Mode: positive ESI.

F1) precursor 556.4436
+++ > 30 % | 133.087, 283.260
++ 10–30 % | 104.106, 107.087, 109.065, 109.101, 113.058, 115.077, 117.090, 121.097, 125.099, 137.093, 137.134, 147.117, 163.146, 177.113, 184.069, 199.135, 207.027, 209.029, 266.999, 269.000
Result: Tentative composition C28H62NO9+. This scan alone may not settle the call. Retention 36.4 min.

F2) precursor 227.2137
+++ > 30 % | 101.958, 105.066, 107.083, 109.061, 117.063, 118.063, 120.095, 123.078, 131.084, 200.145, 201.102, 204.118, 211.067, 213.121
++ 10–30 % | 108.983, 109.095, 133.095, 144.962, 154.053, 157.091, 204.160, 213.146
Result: No formula scored well. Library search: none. Retention 36.5 min.

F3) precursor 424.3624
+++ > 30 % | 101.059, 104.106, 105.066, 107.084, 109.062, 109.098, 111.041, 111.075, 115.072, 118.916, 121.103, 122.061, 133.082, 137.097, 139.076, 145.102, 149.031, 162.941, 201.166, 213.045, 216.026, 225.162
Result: By mass alone: 145.102 C11H13+, 137.097 C9H13O+, 122.061 C7H8NO+. No formula scored well. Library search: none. Retention 36.6 min.

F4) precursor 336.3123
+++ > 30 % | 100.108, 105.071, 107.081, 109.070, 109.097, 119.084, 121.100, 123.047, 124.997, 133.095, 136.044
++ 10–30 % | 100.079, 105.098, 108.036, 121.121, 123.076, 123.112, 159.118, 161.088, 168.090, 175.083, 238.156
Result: By mass alone: 107.081 C3H11N2O2+, 105.071 C8H9+. No formula scored well. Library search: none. Retention 36.6 min.

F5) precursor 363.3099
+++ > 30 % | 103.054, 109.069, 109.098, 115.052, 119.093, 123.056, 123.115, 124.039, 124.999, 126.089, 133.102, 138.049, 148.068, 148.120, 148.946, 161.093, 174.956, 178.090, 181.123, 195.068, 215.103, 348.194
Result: By mass alone: 133.102 C10H13+, 103.054 C8H7+. No formula scored well. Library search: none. Retention 36.7 min.

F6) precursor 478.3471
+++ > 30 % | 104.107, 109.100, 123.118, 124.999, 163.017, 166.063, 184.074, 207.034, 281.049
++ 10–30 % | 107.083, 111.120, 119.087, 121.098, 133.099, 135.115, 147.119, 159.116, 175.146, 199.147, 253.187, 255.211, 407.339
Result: By mass alone: 159.116 C12H15+, 123.118 C9H15+, 104.107 C5H14NO+. Commonly read as 104.107 (choline), though other structures fit. No formula scored well. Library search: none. Retention 36.7 min.

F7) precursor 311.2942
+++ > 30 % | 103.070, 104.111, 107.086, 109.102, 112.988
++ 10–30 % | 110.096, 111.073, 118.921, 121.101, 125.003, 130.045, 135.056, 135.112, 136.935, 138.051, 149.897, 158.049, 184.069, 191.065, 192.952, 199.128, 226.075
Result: Tentative composition C20H39O2+. Much of the strong signal is not assigned to this ion. Retention 36.9 min.

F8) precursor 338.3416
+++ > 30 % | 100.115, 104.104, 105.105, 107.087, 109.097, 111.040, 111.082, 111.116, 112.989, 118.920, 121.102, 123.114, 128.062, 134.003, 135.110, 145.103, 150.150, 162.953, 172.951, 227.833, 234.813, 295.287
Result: By mass alone: 121.102 C9H13+, 111.116 C8H15+. No formula scored well. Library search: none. Retention 37.0 min.

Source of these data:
Listed for the study as a whole: rat, mouse
Instrument: 6530 QTOF/MS
Preparation in this study: Plasma samples from orally dosed animals analysed by LC-MS/MS on an Agilent 6530 QTOF.
This injection: material: plasma; time: 4 h
Study: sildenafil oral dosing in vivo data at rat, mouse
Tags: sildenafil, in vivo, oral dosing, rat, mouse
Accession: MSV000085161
